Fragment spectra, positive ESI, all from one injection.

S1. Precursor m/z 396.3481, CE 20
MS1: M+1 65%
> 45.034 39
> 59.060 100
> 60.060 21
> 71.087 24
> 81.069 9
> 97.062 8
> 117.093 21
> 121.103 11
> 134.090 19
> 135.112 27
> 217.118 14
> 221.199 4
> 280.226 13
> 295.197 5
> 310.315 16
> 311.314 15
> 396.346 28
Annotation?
Low-mass fragments fit 71.087 C5H11+, 59.060 C2H7N2+, 45.034 C2H5O+. Retention 194 s.

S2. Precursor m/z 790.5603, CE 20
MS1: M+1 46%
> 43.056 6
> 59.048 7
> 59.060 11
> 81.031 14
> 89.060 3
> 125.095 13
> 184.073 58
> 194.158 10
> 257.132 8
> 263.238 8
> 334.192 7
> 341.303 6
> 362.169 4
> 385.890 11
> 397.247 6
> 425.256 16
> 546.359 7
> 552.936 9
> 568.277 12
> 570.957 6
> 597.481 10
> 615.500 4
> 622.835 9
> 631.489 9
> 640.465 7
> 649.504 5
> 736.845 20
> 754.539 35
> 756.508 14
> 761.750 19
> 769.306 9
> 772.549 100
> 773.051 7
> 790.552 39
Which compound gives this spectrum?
Best ion formula, uncertain: C42H81NO10P+. (p = 0.57). Retention 210 s.
Peaks:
  790.552 = precursor
  772.549 = C42H79NO9P+ (loss of H2O)
  756.508 = C41H75NO9P+ (loss of CH6O)
  754.539 = C42H77NO8P+ (loss of 2 H2O)
  649.504 = C39H69O7+ (loss of C3H12NO3P)
  640.465 = C36H67NO6P+ (loss of C6H14O4)
  615.500 = C39H67O5+ (loss of C3H14NO5P)
  341.303 = C21H41O3+
  263.238 = C18H31O+
  184.073 = C5H15NO4P+
  125.095 = C8H13O+
  59.048 = C3H7O+
  43.056 = C3H7+

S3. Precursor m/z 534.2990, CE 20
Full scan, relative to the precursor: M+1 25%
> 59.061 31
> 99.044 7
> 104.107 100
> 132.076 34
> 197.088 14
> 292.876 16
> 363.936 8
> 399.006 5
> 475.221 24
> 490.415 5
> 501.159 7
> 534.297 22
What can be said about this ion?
Precursor loses C3H9N to 475.221. Low-mass fragments fit 104.107 C5H14NO+, 59.061 C2H7N2+. Often a marker: 104.107 (choline); isomers are possible. Retention 158 s.

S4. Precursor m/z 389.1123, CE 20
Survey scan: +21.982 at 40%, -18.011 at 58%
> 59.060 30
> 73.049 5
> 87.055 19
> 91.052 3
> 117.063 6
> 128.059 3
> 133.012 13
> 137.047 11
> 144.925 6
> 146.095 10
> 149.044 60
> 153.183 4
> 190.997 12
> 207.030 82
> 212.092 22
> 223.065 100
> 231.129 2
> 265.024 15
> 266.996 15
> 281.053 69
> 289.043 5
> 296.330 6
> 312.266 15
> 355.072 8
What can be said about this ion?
Reads as siloxane background ion. (p = 0.95). Retention 100 s.

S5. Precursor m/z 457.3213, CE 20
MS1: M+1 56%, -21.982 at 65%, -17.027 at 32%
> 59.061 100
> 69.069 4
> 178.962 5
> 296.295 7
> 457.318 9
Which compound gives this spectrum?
Low-mass fragments fit 59.061 C2H7N2+. Retention 186 s.

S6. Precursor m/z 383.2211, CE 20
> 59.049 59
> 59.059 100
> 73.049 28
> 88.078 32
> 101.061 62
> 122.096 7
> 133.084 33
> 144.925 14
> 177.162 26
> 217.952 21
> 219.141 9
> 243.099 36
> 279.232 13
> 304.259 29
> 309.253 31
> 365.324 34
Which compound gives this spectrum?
Low-mass fragments fit 101.061 C5H9O2+, 59.059 C2H7N2+, 59.049 C3H7O+. Retention 87 s.

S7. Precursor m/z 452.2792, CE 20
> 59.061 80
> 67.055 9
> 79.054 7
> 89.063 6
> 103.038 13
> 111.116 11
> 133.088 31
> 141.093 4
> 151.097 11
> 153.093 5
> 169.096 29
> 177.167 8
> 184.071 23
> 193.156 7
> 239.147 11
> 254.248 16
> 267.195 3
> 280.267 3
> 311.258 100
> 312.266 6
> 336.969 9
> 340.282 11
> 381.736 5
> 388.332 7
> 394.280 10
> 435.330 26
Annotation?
Best ion formula, uncertain: C21H43NO7P+. (p = 0.57) The spectrum may be mixed. Retention 115 s.
Peaks:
  340.282 = C20H38NO3+ (loss of CH5O4P)
  311.258 = C19H35O3+ (loss of C2H8NO4P)
  254.248 = C16H32NO+ (loss of C5H11O6P)
  184.071 = C5H15NO4P+
  151.097 = C6H15O4+
  111.116 = C8H15+
  103.038 = C4H7O3+
  79.054 = C6H7+
  67.055 = C5H7+

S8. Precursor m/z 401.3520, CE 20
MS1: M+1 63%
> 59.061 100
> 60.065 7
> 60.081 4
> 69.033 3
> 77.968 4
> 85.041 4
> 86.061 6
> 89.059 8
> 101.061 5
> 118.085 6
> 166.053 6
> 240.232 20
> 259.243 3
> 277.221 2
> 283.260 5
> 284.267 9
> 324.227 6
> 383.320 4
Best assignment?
Ranked ion formulas (unconfirmed): C26H45N2O+ 0.44. Low-mass fragments fit 118.085 C5H12NO2+, 89.059 C4H9O2+, 86.061 C4H8NO+, 59.061 C2H7N2+. Retention 83 s.

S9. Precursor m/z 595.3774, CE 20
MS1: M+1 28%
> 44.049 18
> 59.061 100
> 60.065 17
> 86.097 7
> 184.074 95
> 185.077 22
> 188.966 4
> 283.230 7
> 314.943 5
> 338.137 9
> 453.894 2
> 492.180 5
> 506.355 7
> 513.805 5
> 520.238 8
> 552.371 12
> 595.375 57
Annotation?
Precursor loses HNCO to 552.371. Low-mass fragments fit 86.097 C5H12N+, 59.061 C2H7N2+, 44.049 C2H6N+. Retention 152 s.

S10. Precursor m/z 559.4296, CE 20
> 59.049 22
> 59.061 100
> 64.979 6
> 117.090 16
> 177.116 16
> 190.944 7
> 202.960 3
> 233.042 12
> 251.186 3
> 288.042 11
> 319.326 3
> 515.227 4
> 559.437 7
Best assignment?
Low-mass fragments fit 59.061 C2H7N2+, 59.049 C3H7O+. Retention 197 s.

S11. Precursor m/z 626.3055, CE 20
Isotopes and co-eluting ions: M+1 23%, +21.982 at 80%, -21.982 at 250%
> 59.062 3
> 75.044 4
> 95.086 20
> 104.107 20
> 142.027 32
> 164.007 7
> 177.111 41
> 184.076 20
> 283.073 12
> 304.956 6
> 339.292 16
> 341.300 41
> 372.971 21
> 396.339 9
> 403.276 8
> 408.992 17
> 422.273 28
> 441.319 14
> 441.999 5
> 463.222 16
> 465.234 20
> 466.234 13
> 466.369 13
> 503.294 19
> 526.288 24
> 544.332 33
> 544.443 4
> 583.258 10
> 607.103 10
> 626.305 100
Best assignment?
Ranked ion formulas (unconfirmed): C31H49NO10P+ 0.09. Low-mass fragments fit 104.107 C5H14NO+, 75.044 C3H7O2+, 59.062 C2H7N2+. Often a marker: 104.107 (choline); isomers are possible. Retention 169 s.

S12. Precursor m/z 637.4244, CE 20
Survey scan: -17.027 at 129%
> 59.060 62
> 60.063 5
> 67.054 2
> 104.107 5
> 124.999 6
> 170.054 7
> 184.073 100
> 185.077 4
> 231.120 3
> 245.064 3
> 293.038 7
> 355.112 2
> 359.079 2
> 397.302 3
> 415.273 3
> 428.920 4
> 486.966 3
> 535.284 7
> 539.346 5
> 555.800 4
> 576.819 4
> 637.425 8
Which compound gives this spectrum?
Low-mass fragments fit 104.107 C5H14NO+, 59.060 C2H7N2+. Retention 164 s.

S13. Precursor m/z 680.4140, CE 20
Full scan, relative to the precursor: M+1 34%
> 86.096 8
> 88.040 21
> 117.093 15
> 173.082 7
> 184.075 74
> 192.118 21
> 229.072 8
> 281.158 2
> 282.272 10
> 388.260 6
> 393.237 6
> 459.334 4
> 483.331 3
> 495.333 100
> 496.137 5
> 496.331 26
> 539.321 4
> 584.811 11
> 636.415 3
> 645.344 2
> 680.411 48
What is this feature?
Low-mass fragments fit 88.040 C3H6NO2+, 86.096 C5H12N+. Retention 104 s.

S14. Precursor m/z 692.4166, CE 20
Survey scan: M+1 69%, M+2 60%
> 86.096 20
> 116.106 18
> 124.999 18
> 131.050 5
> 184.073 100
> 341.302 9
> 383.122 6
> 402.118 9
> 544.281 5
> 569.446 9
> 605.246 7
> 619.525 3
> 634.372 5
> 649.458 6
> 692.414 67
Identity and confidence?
Likely formula C34H62NO11P ([M+H]+, ion C34H63NO11P+). Class: Glycerophospholipids. (p = 0.84). Retention 145 s.
Peaks:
  692.414 = precursor
  634.372 = C31H57NO10P+ (loss of C3H6O)
  569.446 = C33H61O7+ (loss of CH2NO4P)
  402.118 = C13H25NO11P+
  341.302 = C21H41O3+
  131.050 = C9H7O+
  124.999 = C2H6O4P+
  116.106 = C6H14NO+
  86.096 = C5H12N+

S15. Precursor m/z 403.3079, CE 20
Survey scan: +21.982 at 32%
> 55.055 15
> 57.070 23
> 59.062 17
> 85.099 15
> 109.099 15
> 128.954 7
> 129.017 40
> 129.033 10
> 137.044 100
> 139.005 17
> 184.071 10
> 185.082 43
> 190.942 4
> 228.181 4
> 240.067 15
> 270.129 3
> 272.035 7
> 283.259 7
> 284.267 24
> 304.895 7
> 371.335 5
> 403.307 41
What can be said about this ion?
Low-mass fragments fit 59.062 C2H7N2+, 57.070 C4H9+, 55.055 C4H7+. Retention 182 s.

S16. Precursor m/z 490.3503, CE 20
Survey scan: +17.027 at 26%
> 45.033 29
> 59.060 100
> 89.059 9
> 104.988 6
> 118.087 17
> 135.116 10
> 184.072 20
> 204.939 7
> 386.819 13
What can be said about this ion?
Low-mass fragments fit 118.087 C5H12NO2+, 89.059 C4H9O2+, 59.060 C2H7N2+, 45.033 C2H5O+. Retention 159 s.

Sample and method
Source given for the study: Mesocricetus auratus
Mass spectrometer: Agilent 6545 QTOF
Study design: Untargeted lipidomics of Syrian hamster brain across hibernation stages: torpor, arousal and euthermic control. The study uses iterative MS/MS to annotate brain lipids and re-identify a methylated lysophosphatidic acid that increases in torpor.
Sample metadata: chromatography: Reversed phase; Agilent InfinityLab Poroshell 120 EC-C18 (100 x 3mm,2.7um); material: Brain
Data set: Advanced Lipidomics Using UHPLC-ESI-QTOF-MS/MS Reveals Novel Lipids in Hibernating Syrian Hamsters
